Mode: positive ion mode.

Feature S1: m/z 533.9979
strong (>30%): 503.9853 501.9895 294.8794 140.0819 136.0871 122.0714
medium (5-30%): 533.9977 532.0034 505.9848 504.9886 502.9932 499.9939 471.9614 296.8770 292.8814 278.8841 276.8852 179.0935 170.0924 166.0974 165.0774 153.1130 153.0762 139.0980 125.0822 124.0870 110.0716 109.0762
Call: By mass alone: 170.0924 C7H12N3O2+, 166.0974 C8H12N3O+, 140.0819 C6H10N3O+, 139.0980 C6H11N4+, 136.0871 C7H10N3+, 125.0822 C5H9N4+, 124.0870 C6H10N3+, 122.0714 C6H8N3+, 110.0716 C5H8N3+, 109.0762 C6H9N2+. RT = 400 s

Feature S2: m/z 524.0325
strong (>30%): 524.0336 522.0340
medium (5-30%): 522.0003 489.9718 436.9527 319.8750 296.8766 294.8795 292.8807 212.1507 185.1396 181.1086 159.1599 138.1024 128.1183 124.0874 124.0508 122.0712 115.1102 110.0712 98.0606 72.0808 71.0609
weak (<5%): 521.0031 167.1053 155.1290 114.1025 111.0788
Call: By mass alone: 155.1290 C7H15N4+, 138.1024 C7H12N3+, 128.1183 C6H14N3+, 124.0508 C5H6N3O+, 122.0712 C6H8N3+, 114.1025 C5H12N3+, 110.0712 C5H8N3+, 98.0606 C5H8NO+, 72.0808 C4H10N+, 71.0609 C3H7N2+. RT = 417 s

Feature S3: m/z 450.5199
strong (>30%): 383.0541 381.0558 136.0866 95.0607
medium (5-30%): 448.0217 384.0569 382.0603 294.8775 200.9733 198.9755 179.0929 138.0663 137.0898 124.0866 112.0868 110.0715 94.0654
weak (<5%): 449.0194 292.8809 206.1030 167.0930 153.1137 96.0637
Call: By mass alone: 138.0663 C6H8N3O+, 136.0866 C7H10N3+, 124.0866 C6H10N3+, 112.0868 C5H10N3+, 110.0715 C5H8N3+, 95.0607 C5H7N2+, 94.0654 C6H8N+. RT = 397 s

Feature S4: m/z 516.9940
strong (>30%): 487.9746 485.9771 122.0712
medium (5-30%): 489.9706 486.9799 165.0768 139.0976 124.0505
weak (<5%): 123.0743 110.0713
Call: By mass alone: 139.0976 C6H11N4+, 124.0505 C5H6N3O+, 122.0712 C6H8N3+. RT = 399 s

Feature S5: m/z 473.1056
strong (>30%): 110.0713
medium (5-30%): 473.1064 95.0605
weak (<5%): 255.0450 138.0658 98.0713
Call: By mass alone: 110.0713 C5H8N3+, 95.0605 C5H7N2+. Often a marker: 110.0713 (histidine immonium); isomers are possible. RT = 416 s

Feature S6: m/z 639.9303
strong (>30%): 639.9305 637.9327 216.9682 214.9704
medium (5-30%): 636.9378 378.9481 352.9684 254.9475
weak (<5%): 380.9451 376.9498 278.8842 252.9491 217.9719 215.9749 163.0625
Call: Likely inorganic or metal-containing ion. (p = 0.80). RT = 423 s

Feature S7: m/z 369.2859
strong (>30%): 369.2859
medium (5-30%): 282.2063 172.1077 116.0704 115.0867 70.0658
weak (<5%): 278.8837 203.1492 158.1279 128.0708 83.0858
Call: Formula candidates: C19H37N4O3+, score 0.56. Top candidate: [M+H]+ of C19H36N4O3. Assuming C19H37N4O3+: main product ions: 282.2063 C16H28NO3+, 172.1077 C7H14N3O2+, 128.0708 C6H10NO2+, 116.0704 C5H10NO2+, 115.0867 C5H11N2O+, 83.0858 C6H11+, 70.0658 C4H8N+. RT = 415 s

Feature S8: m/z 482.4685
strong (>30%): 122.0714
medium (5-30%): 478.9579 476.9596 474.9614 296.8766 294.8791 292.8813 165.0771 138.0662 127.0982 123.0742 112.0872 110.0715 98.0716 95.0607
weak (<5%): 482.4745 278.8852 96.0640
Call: By mass alone: 138.0662 C6H8N3O+, 127.0982 C5H11N4+, 122.0714 C6H8N3+, 112.0872 C5H10N3+, 110.0715 C5H8N3+, 98.0716 C4H8N3+, 95.0607 C5H7N2+. Formula candidates: C29H60N3O2+, score 0.28. RT = 417 s

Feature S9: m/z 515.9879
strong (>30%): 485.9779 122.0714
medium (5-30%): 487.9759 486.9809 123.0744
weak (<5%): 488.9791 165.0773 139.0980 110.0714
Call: Mass differences fit CH2O to 485.9779. By mass alone: 122.0714 C6H8N3+. RT = 394 s

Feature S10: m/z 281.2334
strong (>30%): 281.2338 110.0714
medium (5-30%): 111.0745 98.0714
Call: Formula candidates: C15H29N4O+, score 0.68. Top candidate: [M+H]+ of C15H28N4O. Assuming C15H29N4O+: peaks explained: 110.0714 C5H8N3+, 98.0714 C4H8N3+. RT = 409 s

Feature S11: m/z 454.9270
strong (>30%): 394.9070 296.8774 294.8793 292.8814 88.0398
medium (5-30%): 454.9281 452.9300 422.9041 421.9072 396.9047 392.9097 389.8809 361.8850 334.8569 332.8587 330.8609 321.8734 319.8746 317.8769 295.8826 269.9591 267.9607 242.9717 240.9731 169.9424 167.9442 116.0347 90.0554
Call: Likely inorganic or metal-containing ion. (p = 0.80). RT = 405 s

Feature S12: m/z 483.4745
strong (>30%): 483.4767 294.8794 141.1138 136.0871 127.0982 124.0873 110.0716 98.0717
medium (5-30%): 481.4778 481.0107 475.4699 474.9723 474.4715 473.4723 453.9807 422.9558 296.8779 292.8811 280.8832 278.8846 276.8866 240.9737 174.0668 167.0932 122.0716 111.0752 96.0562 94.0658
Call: By mass alone: 167.0932 C7H11N4O+, 141.1138 C6H13N4+, 136.0871 C7H10N3+, 127.0982 C5H11N4+, 124.0873 C6H10N3+, 122.0716 C6H8N3+, 110.0716 C5H8N3+, 94.0658 C6H8N+. Often a marker: 110.0716 (histidine immonium); isomers are possible. RT = 392 s

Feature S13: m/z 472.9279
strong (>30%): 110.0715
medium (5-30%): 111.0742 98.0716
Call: By mass alone: 110.0715 C5H8N3+, 98.0716 C4H8N3+. Often a marker: 110.0715 (histidine immonium); isomers are possible. RT = 394 s

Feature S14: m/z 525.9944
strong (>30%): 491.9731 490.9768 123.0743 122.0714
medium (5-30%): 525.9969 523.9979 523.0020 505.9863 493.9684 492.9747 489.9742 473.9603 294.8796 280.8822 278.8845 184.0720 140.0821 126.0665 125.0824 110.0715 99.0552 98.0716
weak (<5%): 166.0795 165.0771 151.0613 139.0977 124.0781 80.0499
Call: Mass differences fit CH4O to 493.9684. By mass alone: 140.0821 C6H10N3O+, 126.0665 C5H8N3O+, 125.0824 C5H9N4+, 122.0714 C6H8N3+, 110.0715 C5H8N3+, 99.0552 C4H7N2O+, 98.0716 C4H8N3+. RT = 395 s

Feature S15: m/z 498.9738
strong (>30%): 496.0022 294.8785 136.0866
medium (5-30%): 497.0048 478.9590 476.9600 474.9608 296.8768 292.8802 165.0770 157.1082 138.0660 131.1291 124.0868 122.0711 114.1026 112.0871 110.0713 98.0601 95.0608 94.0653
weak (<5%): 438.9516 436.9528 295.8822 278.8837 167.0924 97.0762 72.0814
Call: By mass alone: 157.1082 C6H13N4O+, 138.0660 C6H8N3O+, 136.0866 C7H10N3+, 131.1291 C5H15N4+, 124.0868 C6H10N3+, 122.0711 C6H8N3+, 114.1026 C5H12N3+, 112.0871 C5H10N3+, 110.0713 C5H8N3+, 95.0608 C5H7N2+, 94.0653 C6H8N+. RT = 397 s

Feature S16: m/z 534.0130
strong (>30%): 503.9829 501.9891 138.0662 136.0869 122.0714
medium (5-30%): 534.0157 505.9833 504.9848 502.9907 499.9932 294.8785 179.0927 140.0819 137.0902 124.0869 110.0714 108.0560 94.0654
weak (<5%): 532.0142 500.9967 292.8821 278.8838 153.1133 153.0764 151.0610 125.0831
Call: Mass differences fit CH4O to 501.9891. By mass alone: 140.0819 C6H10N3O+, 138.0662 C6H8N3O+, 136.0869 C7H10N3+, 124.0869 C6H10N3+, 122.0714 C6H8N3+, 110.0714 C5H8N3+, 108.0560 C5H6N3+, 94.0654 C6H8N+. RT = 404 s

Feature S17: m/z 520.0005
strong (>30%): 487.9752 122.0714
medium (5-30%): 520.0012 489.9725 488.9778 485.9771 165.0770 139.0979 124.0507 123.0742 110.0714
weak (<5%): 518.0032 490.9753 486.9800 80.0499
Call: Mass differences fit CH4O to 487.9752. By mass alone: 139.0979 C6H11N4+, 124.0507 C5H6N3O+, 122.0714 C6H8N3+, 110.0714 C5H8N3+. RT = 398 s

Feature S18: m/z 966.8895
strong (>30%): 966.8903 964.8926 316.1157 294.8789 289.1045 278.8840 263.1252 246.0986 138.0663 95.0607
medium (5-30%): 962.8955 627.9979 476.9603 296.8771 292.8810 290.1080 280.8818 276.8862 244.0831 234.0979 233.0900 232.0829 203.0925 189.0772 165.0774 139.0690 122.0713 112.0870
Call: By mass alone: 138.0663 C6H8N3O+, 122.0713 C6H8N3+, 112.0870 C5H10N3+, 95.0607 C5H7N2+. RT = 417 s

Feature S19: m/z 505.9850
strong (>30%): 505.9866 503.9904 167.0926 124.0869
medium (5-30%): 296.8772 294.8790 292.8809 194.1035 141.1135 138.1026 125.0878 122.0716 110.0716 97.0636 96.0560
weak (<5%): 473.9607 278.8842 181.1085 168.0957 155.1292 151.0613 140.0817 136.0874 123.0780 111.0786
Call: By mass alone: 141.1135 C6H13N4+, 138.1026 C7H12N3+, 124.0869 C6H10N3+, 122.0716 C6H8N3+, 110.0716 C5H8N3+. Often a marker: 110.0716 (histidine immonium); isomers are possible. RT = 400 s

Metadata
Source: Verongula (sponge)
Setting: Florida Keys
Extract: dichloromethane-methanol (1:1)
Method: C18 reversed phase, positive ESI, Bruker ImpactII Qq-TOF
Material: frozen sponge tissue
Data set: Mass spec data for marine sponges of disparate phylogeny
